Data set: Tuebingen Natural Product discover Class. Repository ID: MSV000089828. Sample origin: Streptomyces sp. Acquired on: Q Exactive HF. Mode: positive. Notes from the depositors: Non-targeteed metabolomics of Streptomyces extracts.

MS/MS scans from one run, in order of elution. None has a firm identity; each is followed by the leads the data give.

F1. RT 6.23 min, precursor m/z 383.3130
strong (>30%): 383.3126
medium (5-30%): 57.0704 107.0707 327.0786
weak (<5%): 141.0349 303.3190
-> The ion is C21H44NaO4+. Another ion of the same compound would help confirm this.

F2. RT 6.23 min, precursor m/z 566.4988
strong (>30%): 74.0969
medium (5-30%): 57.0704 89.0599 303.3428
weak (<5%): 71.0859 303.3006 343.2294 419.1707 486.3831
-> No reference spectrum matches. No confident formula. Small ions: 89.0599 C4H9O2+, 74.0969 C4H12N+.

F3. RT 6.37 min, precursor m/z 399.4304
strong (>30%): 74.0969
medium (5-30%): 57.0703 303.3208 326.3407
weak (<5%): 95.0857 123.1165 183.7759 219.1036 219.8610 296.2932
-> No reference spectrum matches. Ranked ion formulas (unconfirmed): C25H55N2O+, score 0.68. The first would be C25H54N2O as [M+H]+. Assuming C25H55N2O+: main product ions: 95.0857 C7H11+, 74.0969 C4H12N+, 57.0703 C4H9+.

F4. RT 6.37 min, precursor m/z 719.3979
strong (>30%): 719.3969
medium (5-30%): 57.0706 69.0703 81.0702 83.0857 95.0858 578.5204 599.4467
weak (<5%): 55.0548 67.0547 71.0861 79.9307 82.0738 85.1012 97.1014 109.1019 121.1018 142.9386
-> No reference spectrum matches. No confident formula. Small ions: 97.1014 C7H13+, 95.0858 C7H11+, 85.1012 C6H13+, 83.0857 C6H11+, 81.0702 C6H9+, 69.0703 C5H9+, 67.0547 C5H7+.

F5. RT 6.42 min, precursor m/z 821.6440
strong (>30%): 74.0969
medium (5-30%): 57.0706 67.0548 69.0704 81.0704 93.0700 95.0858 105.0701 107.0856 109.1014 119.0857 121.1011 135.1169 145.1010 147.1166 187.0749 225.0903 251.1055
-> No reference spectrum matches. No confident formula. Small ions: 147.1166 C11H15+, 145.1010 C11H13+, 135.1169 C10H15+, 121.1011 C9H13+, 119.0857 C9H11+, 109.1014 C8H13+, 107.0856 C8H11+, 105.0701 C8H9+, 95.0858 C7H11+, 93.0700 C7H9+, 81.0704 C6H9+, 74.0969 C4H12N+, 69.0704 C5H9+.

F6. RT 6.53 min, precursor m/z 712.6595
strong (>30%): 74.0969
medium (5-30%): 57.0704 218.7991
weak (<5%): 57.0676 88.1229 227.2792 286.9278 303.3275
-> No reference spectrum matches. Ranked ion formulas (unconfirmed): C47H86NO3+, score 0.83. Small ions: 74.0969 C4H12N+, 57.0704 C4H9+.

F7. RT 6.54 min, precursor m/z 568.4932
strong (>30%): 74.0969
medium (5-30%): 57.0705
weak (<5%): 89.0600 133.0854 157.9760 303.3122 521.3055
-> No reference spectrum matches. Ranked ion formulas (unconfirmed): C34H66NO5+, score 0.76. Small ions: 74.0969 C4H12N+.

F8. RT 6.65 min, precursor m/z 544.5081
strong (>30%): 74.0970 [C4H12N+]
medium (5-30%): 57.0705 [C4H9+]
weak (<5%): 303.3384 350.0639 373.2916
-> Ion formula probably C36H66NO2+. Estimated probability 0.68.
Ranked candidates for C36H62O2 [M+NH4]+: 1-phenyltriacontane-1,3-dione, CCCCCCCCCCCCCCCCCCCCCCCCCCCC(=O)CC(=O)c1ccccc1 (0.13); other (0.87)

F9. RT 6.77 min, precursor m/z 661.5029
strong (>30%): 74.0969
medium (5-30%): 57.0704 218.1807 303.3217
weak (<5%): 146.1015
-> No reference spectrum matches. No confident formula. Small ions: 74.0969 C4H12N+, 57.0704 C4H9+.

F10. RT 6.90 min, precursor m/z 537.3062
strong (>30%): 457.3491 [C24H50NaO6+ loss of SO3]
medium (5-30%): 57.0704 [C4H9+] 69.0702 [C5H9+] 71.0858 [C5H11+] 81.0701 [C6H9+] 83.0857 [C6H11+] 85.1014 [C6H13+] 95.0856 [C7H11+] 109.1013 [C8H13+] 123.1167 [C9H15+]
weak (<5%): 67.0546 [C5H7+] 97.1012 158.8013 192.7853 232.1579 303.3126 383.3147
-> Ion formula probably C24H50NaO9S+. The call may need more than this one scan. Estimated probability 0.69.
Ranked candidates for C24H50O9S [M+Na]+: CCCCCCCCCCCCCCOCCOCCOCCOCCOCCOS(=O)(=O)O (0.44); other (0.56)

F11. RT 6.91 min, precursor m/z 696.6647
strong (>30%): 74.0969
medium (5-30%): 57.0704 [C4H9+] 218.2163 218.2419 303.3375 348.2489
weak (<5%): 71.0859 [C5H11+] 110.0086 121.1026 138.9063 188.1881 300.9038 303.3017 530.4417 670.1589
-> Ion formula probably C47H86NO2+. Estimated probability 0.55.

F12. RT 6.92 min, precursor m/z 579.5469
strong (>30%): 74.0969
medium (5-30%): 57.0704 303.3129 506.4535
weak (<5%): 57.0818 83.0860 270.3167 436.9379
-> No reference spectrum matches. Ranked ion formulas (unconfirmed): C36H71N2O3+, score 0.13. Small ions: 74.0969 C4H12N+.

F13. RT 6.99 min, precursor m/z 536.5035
strong (>30%): 74.0969 [C4H12N+]
medium (5-30%): 55.0548 [C4H7+] 57.0706 [C4H9+] 69.0703 [C5H9+] 81.0703 [C6H9+] 83.0860 [C6H11+] 95.0857 [C7H11+] 109.1012 [C8H13+] 123.1169 [C9H15+] 303.3265
weak (<5%): 52.0100 71.0863 [C5H11+] 97.1017 130.0388 163.0424
-> Ion formula probably C34H66NO3+. Estimated probability 0.51.

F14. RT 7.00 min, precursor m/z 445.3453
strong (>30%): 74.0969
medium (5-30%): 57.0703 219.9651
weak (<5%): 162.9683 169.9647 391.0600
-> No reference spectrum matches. Ranked ion formulas (unconfirmed): C24H49N2O3S+, score 0.16. Small ions: 74.0969 C4H12N+, 57.0703 C4H9+.

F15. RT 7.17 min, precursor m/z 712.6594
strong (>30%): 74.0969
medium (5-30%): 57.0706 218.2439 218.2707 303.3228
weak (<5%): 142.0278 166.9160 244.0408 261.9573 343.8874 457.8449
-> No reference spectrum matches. Ranked ion formulas (unconfirmed): C47H86NO3+, score 0.34. Small ions: 74.0969 C4H12N+.
